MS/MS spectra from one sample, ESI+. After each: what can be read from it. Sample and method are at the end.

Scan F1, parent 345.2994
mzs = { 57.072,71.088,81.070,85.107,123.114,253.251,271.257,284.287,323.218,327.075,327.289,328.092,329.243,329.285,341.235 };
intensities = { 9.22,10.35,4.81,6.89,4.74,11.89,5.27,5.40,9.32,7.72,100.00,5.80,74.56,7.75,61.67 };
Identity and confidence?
Tentatively the lipid MG 17:0 (C20H40O4, [M+H]+). Some main peaks are unassigned, so the spectrum may be mixed. Eluted at 190 s.

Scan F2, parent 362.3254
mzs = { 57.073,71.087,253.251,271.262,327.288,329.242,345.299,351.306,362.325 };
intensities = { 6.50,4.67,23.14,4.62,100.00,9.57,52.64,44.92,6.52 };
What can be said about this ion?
Probably MG 17:0, C20H40O4, as [M+NH4]+. Eluted at 190 s.
Annotated peaks: 362.325 C20H44NO4+ (precursor); 345.299 C20H41O4+ (NH3 lost); 327.288 C20H39O3+ (H2O + NH3 lost); 271.262 C17H35O2+ (C3H9NO2 lost); 253.251 C17H33O+ (C3H11NO3 lost)

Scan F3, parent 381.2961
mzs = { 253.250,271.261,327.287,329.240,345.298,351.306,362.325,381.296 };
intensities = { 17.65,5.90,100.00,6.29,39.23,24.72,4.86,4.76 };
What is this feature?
Not annotated. Eluted at 190 s.

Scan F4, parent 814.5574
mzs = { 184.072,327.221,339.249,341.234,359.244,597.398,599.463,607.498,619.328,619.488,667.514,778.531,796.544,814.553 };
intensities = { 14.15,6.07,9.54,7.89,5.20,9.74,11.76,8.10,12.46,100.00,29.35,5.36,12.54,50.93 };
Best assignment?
Ion C44H81NO10P+, likely [M+H]+ of C44H80NO10P; structure open. This scan alone may not settle the call. Eluted at 194 s.
Annotated peaks: 814.553 C44H81NO10P+ (precursor); 796.544 C44H79NO9P+ (H2O lost); 359.244 C19H35O6+; 184.072 C5H15NO4P+

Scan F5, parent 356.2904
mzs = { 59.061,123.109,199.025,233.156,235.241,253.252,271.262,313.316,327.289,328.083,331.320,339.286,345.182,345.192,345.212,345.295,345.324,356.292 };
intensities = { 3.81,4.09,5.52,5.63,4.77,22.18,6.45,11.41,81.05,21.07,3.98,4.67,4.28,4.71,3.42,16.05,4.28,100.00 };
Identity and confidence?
Tentatively the lipid FA 22:3 amide (C22H39NO, [M+Na]+). This ion alone may not settle the call. Eluted at 200 s.
Annotated peaks: 356.292 C22H39NNaO+ (precursor); 253.252 C17H33O+ (C5H6NNa lost); 235.241 C17H31+ (C5H8NNaO lost)

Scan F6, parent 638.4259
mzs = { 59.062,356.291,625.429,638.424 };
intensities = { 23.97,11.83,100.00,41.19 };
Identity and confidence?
Tentative composition C36H56N5O5+. This ion alone may not settle the call. Some main peaks are unassigned, so the spectrum may be mixed. Eluted at 202 s.

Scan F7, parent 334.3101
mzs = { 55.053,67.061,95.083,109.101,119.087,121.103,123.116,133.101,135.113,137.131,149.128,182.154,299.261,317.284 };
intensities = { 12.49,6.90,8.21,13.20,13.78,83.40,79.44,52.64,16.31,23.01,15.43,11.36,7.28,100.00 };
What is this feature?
Tentative composition C22H40NO+. Eluted at 202 s.
Annotated peaks: 317.284 C22H37O+ (NH3 lost); 182.154 C11H20NO+ (C11H20 lost); 133.101 C10H13+; 123.116 C9H15+; 109.101 C8H13+

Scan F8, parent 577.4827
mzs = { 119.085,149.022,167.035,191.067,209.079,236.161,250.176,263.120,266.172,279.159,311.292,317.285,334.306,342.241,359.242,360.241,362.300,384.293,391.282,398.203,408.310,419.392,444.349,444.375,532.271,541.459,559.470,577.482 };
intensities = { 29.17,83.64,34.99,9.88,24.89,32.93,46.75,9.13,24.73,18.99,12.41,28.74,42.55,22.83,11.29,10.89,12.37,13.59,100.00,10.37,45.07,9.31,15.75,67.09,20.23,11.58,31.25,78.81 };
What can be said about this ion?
Tentative composition C36H65O5+. This scan alone may not settle the call. Eluted at 203 s.

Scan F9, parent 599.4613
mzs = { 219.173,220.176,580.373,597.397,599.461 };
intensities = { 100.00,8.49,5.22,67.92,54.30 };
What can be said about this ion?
Tentative composition C36H64NaO5+. This ion alone may not settle the call. Eluted at 204 s.
Annotated peaks: 599.461 C36H64NaO5+ (precursor); 219.173 C15H23O+

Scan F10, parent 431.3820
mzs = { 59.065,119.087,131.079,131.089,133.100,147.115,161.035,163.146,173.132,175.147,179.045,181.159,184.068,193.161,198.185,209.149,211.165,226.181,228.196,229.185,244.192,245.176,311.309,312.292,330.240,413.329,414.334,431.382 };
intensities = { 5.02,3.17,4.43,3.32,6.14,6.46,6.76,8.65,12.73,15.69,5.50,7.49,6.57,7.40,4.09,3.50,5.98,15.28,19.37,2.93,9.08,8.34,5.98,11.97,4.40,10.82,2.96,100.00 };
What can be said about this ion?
Low-mass fragments fit 173.132 C13H17+. Eluted at 205 s.

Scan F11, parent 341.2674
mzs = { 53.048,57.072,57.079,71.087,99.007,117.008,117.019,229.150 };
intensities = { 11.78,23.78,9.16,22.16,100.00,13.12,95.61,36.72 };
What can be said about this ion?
Composition C20H37O4+; not identified further. This scan alone may not settle the call. Eluted at 207 s.
Annotated peaks: 117.019 C4H5O4+; 99.007 C4H3O3+

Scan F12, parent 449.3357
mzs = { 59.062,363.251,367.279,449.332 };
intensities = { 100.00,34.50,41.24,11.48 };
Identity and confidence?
Tentative composition C26H45N2O4+. This ion alone may not settle the call. Some main peaks are unassigned, so the spectrum may be mixed. Eluted at 208 s.

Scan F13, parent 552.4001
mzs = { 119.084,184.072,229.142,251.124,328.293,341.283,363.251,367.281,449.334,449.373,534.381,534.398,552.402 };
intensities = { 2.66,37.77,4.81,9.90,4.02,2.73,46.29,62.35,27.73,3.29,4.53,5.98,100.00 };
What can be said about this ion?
Tentative composition C28H59NO7P+. Eluted at 208 s.

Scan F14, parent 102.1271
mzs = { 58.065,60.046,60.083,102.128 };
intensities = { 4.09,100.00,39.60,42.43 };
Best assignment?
Tentative composition C6H16N+. Some main peaks are unassigned, so the spectrum may be mixed. Eluted at 210 s.

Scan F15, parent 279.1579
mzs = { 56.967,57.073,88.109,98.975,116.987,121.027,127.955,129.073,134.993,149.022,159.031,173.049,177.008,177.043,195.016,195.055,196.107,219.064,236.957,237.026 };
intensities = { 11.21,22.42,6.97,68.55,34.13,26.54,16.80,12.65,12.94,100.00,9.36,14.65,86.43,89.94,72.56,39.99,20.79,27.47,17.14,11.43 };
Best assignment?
Ion C16H23O4+, likely [M+H]+ of C16H22O4; structure open. Some main peaks are unassigned, so the spectrum may be mixed. Eluted at 210 s.

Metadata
Run type: pooled QC
Dataset: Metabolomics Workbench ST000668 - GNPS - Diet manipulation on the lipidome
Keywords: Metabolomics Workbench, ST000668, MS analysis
